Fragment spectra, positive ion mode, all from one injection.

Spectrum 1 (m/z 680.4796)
(667.4542; 448) (665.4602; 500) (664.4579; 3777) (663.5275; 552) (663.4548; 10000)(C42H64O4P+ (loss of NH3)) (643.9632; 552) (610.3987; 465) (608.3914; 2673) (607.3920; 4673)(C38H56O4P+ (loss of C4H11N)) (606.9548; 586) (604.2285; 465) (603.4573; 448)(C37H64O4P+ (loss of C5H3N)) (553.3378; 1224)(C34H50O4P+) (552.3251; 1155)(C33H47NO4P+) (551.3291; 3931)(C34H48O4P+) (496.2830; 621) (496.2524; 638) (495.2713; 3242) (439.2040; 1604)(C26H32O4P+) (383.1476; 621) (365.1330; 431) (333.1769; 448)
Result: Tentatively Tris(2,4-di-tert-butylphenyl)phosphate, CC(C)(C)c1ccc(OP(=O)(Oc2ccc(C(C)(C)C)cc2C(C)(C)C)Oc2ccc(C(C)(C)C)cc2C(C)(C)C)c(C(C)(C)C)c1 (C42H63O4P, [M+NH4]+). Elutes at 386 s.
Structure candidates for C42H63O4P [M+NH4]+, most likely first: Tris(2,4-di-tert-butylphenyl)phosphate, CC(C)(C)c1ccc(OP(=O)(Oc2ccc(C(C)(C)C)cc2C(C)(C)C)Oc2ccc(C(C)(C)C)cc2C(C)(C)C)c(C(C)(C)C)c1 0.60 | other 0.40

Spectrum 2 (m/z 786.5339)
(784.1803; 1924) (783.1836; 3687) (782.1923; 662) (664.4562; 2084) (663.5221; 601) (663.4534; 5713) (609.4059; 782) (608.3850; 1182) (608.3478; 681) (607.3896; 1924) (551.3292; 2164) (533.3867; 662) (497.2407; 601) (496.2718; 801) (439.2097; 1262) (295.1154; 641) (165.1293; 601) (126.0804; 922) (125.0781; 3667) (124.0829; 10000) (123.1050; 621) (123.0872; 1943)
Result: Best ion formula, uncertain: C42H77NO10P+. A better scan would help confirm this. Much of the strong signal is not assigned to this ion. Elutes at 386 s.

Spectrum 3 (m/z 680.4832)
(678.5422; 446) (678.4970; 654) (665.4523; 1196) (664.4507; 3940)(C41H63NO4P+ (loss of CH4)) (664.3854; 542) (663.4576; 10000)(C42H64O4P+ (loss of NH3)) (660.5083; 814) (609.3927; 798) (608.3954; 4434) (607.3931; 5645)(C38H56O4P+ (loss of C4H11N)) (589.5752; 590) (569.2969; 479) (552.3356; 2153) (551.3326; 1882) (538.2668; 702) (497.2818; 590)(C30H42O4P+) (496.2670; 446) (495.2662; 3030)(C30H40O4P+) (439.1993; 877)(C26H32O4P+) (383.1443; 1467) (321.1622; 479) (307.3175; 542)
Result: Best ion formula, uncertain: C42H67NO4P+. Elutes at 388 s.

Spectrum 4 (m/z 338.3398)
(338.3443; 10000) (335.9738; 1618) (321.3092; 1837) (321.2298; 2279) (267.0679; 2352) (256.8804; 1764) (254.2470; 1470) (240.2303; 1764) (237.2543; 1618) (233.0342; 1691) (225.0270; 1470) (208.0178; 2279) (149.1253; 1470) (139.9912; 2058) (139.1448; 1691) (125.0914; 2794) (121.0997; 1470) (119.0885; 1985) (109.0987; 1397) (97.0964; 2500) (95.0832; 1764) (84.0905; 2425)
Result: Best ion formula, uncertain: C22H44NO+. A better scan would help confirm this. Elutes at 397 s.

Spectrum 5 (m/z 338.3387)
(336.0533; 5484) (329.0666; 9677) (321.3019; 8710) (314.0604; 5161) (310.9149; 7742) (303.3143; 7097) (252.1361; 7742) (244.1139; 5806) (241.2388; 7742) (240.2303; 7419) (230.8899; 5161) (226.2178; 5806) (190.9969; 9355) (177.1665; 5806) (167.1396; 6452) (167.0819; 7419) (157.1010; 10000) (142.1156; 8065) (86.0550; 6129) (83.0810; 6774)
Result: Best ion formula, uncertain: C22H44NO+. A better scan would help confirm this. Elutes at 402 s.

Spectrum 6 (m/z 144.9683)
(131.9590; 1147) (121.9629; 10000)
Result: Reads as inorganic or metal-containing ion. Elutes at 405 s.

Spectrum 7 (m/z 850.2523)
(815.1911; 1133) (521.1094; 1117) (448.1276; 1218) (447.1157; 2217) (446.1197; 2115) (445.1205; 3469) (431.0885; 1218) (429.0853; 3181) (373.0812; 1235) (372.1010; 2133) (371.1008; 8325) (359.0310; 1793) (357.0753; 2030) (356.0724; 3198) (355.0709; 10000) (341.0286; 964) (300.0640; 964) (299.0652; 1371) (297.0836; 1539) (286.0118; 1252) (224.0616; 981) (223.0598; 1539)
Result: Reads as siloxane background ion. A better scan would help confirm this. Elutes at 412 s.

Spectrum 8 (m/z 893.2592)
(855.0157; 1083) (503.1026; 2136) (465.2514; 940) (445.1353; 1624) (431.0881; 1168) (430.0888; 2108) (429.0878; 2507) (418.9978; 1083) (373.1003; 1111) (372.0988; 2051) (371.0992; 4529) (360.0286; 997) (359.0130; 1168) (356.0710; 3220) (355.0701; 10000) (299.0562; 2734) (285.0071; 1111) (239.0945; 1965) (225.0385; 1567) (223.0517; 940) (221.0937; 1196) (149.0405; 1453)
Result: Reads as siloxane background ion. A better scan would help confirm this. Elutes at 412 s.

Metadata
Species: Homo sapiens
Mass spectrometer: maXis
This injection: run type: standard
Data set: DrugMetabolism
Keywords: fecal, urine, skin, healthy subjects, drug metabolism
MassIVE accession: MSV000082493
